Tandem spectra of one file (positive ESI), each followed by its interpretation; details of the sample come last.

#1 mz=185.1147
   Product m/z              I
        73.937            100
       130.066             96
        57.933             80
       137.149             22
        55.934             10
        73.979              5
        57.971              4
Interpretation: Likely inorganic or metal-containing ion. This scan alone may not settle the call. tR 5.2 min.

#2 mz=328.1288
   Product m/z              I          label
       142.065            100 C10H8N+ (C7H10N2O4 lost)
       132.080             96 C9H10N+ (C8H8N2O4 lost)
       130.066             73 C9H8N+ (C8H10N2O4 lost)
       157.074             59
       129.070             46 C10H9+ (C7H9N3O4 lost)
       169.075             30 C11H9N2+ (C6H9NO4 lost)
        43.017             25
       181.074             23
       182.081             21 C9H12NO3+ (C8H6N2O lost)
       125.071             18     C6H9N2O+
       123.043             15      C7H7O2+
       158.058             15
       185.070             14 C11H9N2O+ (C6H9NO3 lost)
       141.056             13     C10H7N+•
       128.051             11
       161.174              9
        87.008              8      C3H3O3+
       214.003              8
       150.046              8
       100.022              7
       159.082              7
        41.038              7        C3H5+
       115.053              5        C9H7+
       144.048              5
       315.176              5
        86.097              4
       193.008              4
       131.068              4
       107.063              4
       179.062              3
       103.053              3
       130.117              3
Interpretation: Best ion formula, uncertain: C17H18N3O4+. tR 5.2 min.

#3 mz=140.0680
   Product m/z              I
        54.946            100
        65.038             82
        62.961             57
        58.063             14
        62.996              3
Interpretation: Best ion formula, uncertain: C5H11NNaO2+. This scan alone may not settle the call. Much of the strong signal is not assigned to this ion. tR 5.2 min.

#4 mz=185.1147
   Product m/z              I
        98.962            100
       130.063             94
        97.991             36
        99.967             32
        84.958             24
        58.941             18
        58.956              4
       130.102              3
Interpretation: Likely inorganic or metal-containing ion. This scan alone may not settle the call. tR 5.2 min.

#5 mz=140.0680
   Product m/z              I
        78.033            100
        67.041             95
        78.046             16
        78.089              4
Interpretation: Best ion formula, uncertain: C5H11NNaO2+. This scan alone may not settle the call. tR 5.2 min.

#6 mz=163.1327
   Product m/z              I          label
        45.033            100 C2H5O+ (C6H14O2 lost)
        41.038             23 C3H5+ (C5H14O3 lost)
        65.038              7 C5H5+ (C3H14O3 lost)
        55.054              5 C4H7+ (C4H12O3 lost)
Interpretation: C8H19O3+; most likely C8H18O3 as [M+H]+. No structure assigned. tR 5.2 min.
Structure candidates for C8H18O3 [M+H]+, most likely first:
- CC(O)CCOCCC(C)O (16%)
- other (84%)

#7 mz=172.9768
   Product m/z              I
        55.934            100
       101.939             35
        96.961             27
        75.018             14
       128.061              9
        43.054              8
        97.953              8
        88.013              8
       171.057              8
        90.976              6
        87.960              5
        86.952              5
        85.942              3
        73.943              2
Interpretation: Likely inorganic or metal-containing ion. tR 5.2 min.

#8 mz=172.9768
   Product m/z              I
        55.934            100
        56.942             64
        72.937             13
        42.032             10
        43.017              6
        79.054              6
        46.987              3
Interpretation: Likely inorganic or metal-containing ion. tR 5.2 min.

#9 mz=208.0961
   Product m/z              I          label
       105.070            100 C8H9+ (C3H5NO3 lost)
       148.076             53 C9H10NO+ (C2H4O2 lost)
        43.017             39 C2H3O+ (C9H11NO2 lost)
       130.065             11 C9H8N+ (C2H6O3 lost)
       103.053              3
       105.124              2
       106.072              2
Interpretation: C11H14NO3+; most likely C11H13NO3 as [M+H]+. No structure assigned. tR 5.3 min.
Structure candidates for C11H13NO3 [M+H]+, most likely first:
- methyl 2-oxo-2-(2-phenylethylamino)acetate, COC(=O)C(=O)NCCc1ccccc1 (22%)
- 3-oxo-3-(2-phenylethylamino)propanoic acid, O=C(O)CC(=O)NCCc1ccccc1 (in silico) (14%)
- other (64%)

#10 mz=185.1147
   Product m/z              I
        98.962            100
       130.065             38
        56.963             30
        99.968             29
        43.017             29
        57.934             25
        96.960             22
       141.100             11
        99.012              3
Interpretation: Likely inorganic or metal-containing ion. This scan alone may not settle the call. tR 5.3 min.

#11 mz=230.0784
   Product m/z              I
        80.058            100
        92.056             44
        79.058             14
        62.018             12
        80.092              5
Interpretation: Ion formula C11H13NNaO3+; adduct and structure open. Another ion of the same compound would help confirm this. Much of the strong signal is not assigned to this ion. tR 5.3 min.

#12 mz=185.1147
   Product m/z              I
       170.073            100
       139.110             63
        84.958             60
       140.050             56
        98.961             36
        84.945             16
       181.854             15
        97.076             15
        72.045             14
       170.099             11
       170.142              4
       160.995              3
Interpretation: Likely inorganic or metal-containing ion. This scan alone may not settle the call. tR 5.3 min.

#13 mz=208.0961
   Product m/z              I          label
       105.069            100 C8H9+ (C3H5NO3 lost)
       148.076             71 C9H10NO+ (C2H4O2 lost)
        43.017             32 C2H3O+ (C9H11NO2 lost)
       130.066             14
        84.960             11
       103.055              5 C8H7+ (C3H7NO3 lost)
       116.995              4
       166.960              4
        73.065              3
Interpretation: C11H14NO3+; most likely C11H13NO3 as [M+H]+. No structure assigned. This scan alone may not settle the call. tR 5.3 min.

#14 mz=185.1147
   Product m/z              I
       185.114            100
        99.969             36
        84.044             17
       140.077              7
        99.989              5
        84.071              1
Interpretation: Likely inorganic or metal-containing ion. This scan alone may not settle the call. tR 5.3 min.

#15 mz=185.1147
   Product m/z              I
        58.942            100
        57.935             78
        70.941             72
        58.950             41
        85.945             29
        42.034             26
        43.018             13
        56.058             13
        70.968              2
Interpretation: Likely inorganic or metal-containing ion. This scan alone may not settle the call. tR 5.3 min.

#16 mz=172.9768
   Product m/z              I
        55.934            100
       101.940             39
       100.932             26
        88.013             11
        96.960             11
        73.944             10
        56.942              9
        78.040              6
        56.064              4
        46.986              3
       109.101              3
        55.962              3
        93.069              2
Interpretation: Likely inorganic or metal-containing ion. tR 5.4 min.

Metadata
Organism or sample type: Aspergillus section Flavi
Acquired on: Agilent Quadrupole Time-of-Flight LC/MS
Study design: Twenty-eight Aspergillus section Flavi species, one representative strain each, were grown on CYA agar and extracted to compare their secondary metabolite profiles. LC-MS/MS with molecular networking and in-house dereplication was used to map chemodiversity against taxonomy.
Sample metadata: time: 7 days; extract: isopropanol:ethyl acetate (1:3) with 1% formic acid; material: agar culture plugs; medium: Czapek yeast agar (CYA)
Title: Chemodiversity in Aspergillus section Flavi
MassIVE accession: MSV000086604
